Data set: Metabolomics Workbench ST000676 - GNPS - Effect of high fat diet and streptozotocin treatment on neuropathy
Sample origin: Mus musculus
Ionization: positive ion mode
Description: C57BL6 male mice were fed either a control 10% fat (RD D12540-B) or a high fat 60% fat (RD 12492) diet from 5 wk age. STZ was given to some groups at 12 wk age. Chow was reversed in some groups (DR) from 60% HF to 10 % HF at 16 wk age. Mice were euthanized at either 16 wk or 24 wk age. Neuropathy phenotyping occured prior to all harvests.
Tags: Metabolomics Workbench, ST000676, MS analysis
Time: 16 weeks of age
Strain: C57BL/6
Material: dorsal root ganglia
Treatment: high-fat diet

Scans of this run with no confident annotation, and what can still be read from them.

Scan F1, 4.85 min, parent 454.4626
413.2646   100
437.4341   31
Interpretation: Best ion formula, uncertain: C29H60NO2+. Much of the strong signal is not assigned to this ion.

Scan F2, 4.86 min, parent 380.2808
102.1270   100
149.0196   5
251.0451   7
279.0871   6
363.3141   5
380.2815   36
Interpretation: Low-mass fragments fit 102.1270 C6H16N+. Candidate ion formulas, none certain: C22H38NO4+, score 0.32.

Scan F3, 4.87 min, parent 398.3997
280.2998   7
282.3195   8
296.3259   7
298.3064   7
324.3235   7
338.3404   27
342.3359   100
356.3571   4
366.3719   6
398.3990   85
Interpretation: Precursor loses C4H8 to 342.3359. Candidate ion formulas, none certain: C25H52NO2+, score 0.59. If right, neutral C25H51NO2, [M+H]+. Assuming C25H52NO2+: fragments: 366.3719 C24H48NO+, 342.3359 C21H44NO2+, 338.3404 C22H44NO+, 280.2998 C19H38N+.

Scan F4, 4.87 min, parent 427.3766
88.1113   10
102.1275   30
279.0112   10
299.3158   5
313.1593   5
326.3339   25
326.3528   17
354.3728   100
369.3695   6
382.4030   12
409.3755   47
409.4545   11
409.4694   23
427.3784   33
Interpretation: Low-mass fragments fit 102.1275 C6H16N+, 88.1113 C5H14N+.

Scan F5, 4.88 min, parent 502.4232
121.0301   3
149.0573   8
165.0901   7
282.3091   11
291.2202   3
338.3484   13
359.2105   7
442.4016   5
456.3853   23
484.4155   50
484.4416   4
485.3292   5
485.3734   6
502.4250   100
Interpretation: Best ion formula, uncertain: C32H56NO3+. (p = 0.53).
Candidates for C32H55NO3 [M+H]+, with the chance of each: CCCCN(C)C(=O)CCCCCCCC1CC2CC(=O)CCC2(C)C2CCC3(C)C(O)CCC3C12 0.07 | 3-phenyl-2-(tricosanoylamino)propanoic acid, CCCCCCCCCCCCCCCCCCCCCCC(=O)NC(Cc1ccccc1)C(=O)O (in silico) 0.07 | CC(C)CCNC(=O)CCCCCCCC1CC2CC(=O)CCC2(C)C2CCC3(C)C(O)CCC3C12 0.04 | none of these 0.82
Peak formulas, by exact mass: 165.0901 C10H13O2+ | 442.4016 C30H52NO+ loss of C2H4O2 | 456.3853 C30H50NO2+ loss of C2H6O | 484.4155 C32H54NO2+ loss of H2O | 502.4250 precursor

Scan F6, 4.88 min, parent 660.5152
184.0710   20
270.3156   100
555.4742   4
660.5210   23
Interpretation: Candidate ion formulas, none certain: C35H70N3O8+, score 0.56. Assuming C35H70N3O8+: assigned ions: 555.4742 C32H63N2O5+, 270.3156 C18H40N+, 184.0710 C7H10N3O3+.

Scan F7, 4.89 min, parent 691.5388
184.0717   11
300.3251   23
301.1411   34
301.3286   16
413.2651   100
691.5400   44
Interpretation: Candidate ion formulas, none certain: C37H76N2O7P+, score 0.14.

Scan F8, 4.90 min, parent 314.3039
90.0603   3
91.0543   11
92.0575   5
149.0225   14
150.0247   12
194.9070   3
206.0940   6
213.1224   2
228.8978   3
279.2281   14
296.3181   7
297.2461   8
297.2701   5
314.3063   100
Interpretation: Best ion formula, uncertain: C19H40NO2+. A better scan would help confirm this.

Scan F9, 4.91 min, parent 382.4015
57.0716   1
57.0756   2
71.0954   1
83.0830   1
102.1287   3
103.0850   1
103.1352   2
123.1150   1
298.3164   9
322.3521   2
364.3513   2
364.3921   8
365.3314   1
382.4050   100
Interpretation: Best ion formula, uncertain: C25H52NO+. A better scan would help confirm this.

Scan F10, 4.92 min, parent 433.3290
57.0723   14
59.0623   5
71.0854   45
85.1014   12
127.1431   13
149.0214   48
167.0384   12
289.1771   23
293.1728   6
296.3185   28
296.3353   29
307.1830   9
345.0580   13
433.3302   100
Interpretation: Best ion formula, uncertain: C27H45O4+.

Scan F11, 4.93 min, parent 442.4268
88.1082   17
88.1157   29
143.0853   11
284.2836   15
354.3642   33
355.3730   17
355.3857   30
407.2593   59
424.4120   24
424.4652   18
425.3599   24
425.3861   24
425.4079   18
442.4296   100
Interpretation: Composition C27H56NO3+; not identified further. A better scan would help confirm this.

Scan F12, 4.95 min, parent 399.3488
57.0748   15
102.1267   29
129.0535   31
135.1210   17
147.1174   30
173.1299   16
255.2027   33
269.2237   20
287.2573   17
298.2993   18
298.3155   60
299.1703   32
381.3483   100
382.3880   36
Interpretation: Best ion formula, uncertain: C24H47O4+. A better scan would help confirm this.

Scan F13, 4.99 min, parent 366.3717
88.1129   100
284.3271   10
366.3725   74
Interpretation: Tentatively N-pentylnonadec-9-enamide, CCCCCCCCCC=CCCCCCCCC(=O)NCCCCC or a related isomer (C24H47NO, [M+H]+). (p = 0.51).
Candidates for C24H47NO [M+H]+, with the chance of each: N-pentylnonadec-9-enamide, CCCCCCCCCC=CCCCCCCCC(=O)NCCCCC 0.16 | none of these 0.84
Peak formulas, by exact mass: 88.1129 C5H14N+ | 366.3725 precursor

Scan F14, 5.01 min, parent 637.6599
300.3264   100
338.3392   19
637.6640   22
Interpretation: Best ion formula, uncertain: C41H85N2O2+. (p = 0.59).
Peak formulas, by exact mass: 300.3264 C19H42NO+ | 338.3392 C22H44NO+ | 637.6640 precursor

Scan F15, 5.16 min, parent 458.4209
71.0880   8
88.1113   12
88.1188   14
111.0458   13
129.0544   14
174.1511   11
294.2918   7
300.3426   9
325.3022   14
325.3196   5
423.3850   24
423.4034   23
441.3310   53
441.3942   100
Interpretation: Precursor loses NH3 to 441.3942, H2O + NH3 to 423.3850. Low-mass fragments fit 88.1113 C5H14N+.

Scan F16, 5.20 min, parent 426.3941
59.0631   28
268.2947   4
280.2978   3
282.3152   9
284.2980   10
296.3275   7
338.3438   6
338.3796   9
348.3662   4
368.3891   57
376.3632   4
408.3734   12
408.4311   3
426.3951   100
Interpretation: Composition C26H52NO3+; not identified further. A better scan would help confirm this. (p = 0.96).
Peak formulas, by exact mass: 280.2978 C19H38N+ loss of C7H14O3 | 282.3152 C19H40N+ loss of C7H12O3 | 338.3796 C23H48N+ loss of C3H4O3 | 368.3891 C24H50NO+ loss of C2H2O2 | 426.3951 precursor

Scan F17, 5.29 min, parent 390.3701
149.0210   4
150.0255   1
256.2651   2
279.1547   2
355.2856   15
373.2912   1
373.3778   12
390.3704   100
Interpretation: Best ion formula, uncertain: C24H49NNaO+. Another ion of the same compound would help confirm this.

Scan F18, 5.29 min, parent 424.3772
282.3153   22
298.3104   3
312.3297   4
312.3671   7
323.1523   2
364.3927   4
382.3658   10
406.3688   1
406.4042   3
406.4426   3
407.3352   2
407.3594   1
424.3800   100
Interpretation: Precursor loses C2H2O to 382.3658. Candidate ion formulas, none certain: C26H50NO3+, score 0.90. If right, neutral C26H49NO3, [M+H]+. Assuming C26H50NO3+: peaks explained: 406.3688 C26H48NO2+, 382.3658 C24H48NO2+, 298.3104 C19H40NO+, 282.3153 C19H40N+.

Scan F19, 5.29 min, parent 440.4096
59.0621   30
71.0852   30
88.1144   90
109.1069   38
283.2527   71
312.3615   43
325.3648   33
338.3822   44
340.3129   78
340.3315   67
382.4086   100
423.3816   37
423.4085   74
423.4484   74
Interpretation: Precursor loses NH3 to 423.3816. Low-mass fragments fit 71.0852 C5H11+.

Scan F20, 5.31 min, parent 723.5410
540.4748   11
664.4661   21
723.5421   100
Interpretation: Ion C39H77N2NaO6P+, likely [M+Na]+ of C39H77N2O6P; structure open. Class: Sphingolipids. (p = 0.97).
Peak formulas, by exact mass: 664.4661 C36H68NNaO6P+ loss of C3H9N | 723.5421 precursor

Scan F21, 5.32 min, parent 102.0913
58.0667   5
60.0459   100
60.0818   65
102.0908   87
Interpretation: Best ion formula, uncertain: C5H12NO+.

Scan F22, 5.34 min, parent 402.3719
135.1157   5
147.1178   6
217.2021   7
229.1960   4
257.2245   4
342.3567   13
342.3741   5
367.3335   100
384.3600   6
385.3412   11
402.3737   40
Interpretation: Composition C27H48NO+; not identified further. Class: Steroids and steroid derivatives. A better scan would help confirm this. (p = 0.96).
Peak formulas, by exact mass: 135.1157 C10H15+ | 229.1960 C17H25+ loss of C10H23NO | 257.2245 C19H29+ loss of C8H19NO | 367.3335 C27H43+ loss of H2O + NH3 | 384.3600 C27H46N+ loss of H2O | 402.3737 precursor

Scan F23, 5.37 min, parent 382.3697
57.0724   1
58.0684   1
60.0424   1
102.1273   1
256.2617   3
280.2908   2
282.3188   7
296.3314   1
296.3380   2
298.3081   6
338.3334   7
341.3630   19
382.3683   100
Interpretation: Best ion formula, uncertain: C24H48NO2+. A better scan would help confirm this. (p = 0.74).
Peak formulas, by exact mass: 102.1273 C6H16N+ | 256.2617 C16H34NO+ loss of C8H14O | 296.3314 C20H42N+ loss of C4H6O2 | 382.3683 precursor

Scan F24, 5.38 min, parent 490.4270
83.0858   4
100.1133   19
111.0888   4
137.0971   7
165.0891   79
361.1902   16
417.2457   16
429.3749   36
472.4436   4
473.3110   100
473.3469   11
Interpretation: Best ion formula, uncertain: C31H56NO3+. A better scan would help confirm this.

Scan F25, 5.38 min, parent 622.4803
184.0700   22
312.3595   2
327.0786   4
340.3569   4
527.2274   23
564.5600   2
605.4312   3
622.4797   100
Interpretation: Best ion formula, uncertain: C33H69NO7P+.

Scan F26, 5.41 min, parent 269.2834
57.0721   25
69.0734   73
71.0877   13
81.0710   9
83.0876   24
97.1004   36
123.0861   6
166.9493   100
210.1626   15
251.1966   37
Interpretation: Best ion formula, uncertain: C18H37O+.

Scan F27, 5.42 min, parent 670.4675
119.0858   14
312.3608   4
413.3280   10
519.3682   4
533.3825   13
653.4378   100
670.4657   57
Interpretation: Ion C40H64NO7+, likely [M+NH4]+ of C40H60O7; structure open. (p = 0.79).
Candidates for C40H60O7 [M+NH4]+, with the chance of each: CCCCCCCCCCCCCCCCCC(=O)OCC(O)C1OC(c2ccc(C)cc2)OC2COC(c3ccc(C)cc3)OC21 0.30 | CCCCCCCCCCCCCCCCCC(=O)OCC(O)C1OC(c2ccc(C)c(C)c2)OC2COC(c3ccccc3)OC21 (in silico) 0.03 | CCCCCCCCCCCCCCCC(=O)OCC(O)C1OC(c2ccc(CC)cc2)OC2COC(c3ccc(CC)cc3)OC21 (in silico) 0.03 | none of these 0.64
Peak formulas, by exact mass: 119.0858 C9H11+ | 312.3608 C21H46N+ | 519.3682 C31H51O6+ loss of C9H13NO | 533.3825 C32H53O6+ loss of C8H11NO | 653.4378 C40H61O7+ loss of NH3 | 670.4657 precursor

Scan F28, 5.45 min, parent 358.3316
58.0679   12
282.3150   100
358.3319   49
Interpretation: Best ion formula, uncertain: C21H44NO3+. (p = 0.69).
Peak formulas, by exact mass: 282.3150 C19H40N+ loss of C2H4O3 | 358.3319 precursor

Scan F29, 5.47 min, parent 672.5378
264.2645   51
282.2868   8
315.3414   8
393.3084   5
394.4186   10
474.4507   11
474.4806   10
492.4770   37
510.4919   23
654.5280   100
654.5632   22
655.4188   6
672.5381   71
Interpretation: Ion C38H74NO8+, likely [M+H]+ of C38H73NO8; structure open. A better scan would help confirm this. (p = 0.88).
Peak formulas, by exact mass: 474.4507 C28H60NO4+ loss of C10H14O4 | 492.4770 C32H62NO2+ loss of C6H12O6 | 654.5280 C38H72NO7+ loss of H2O | 672.5381 precursor
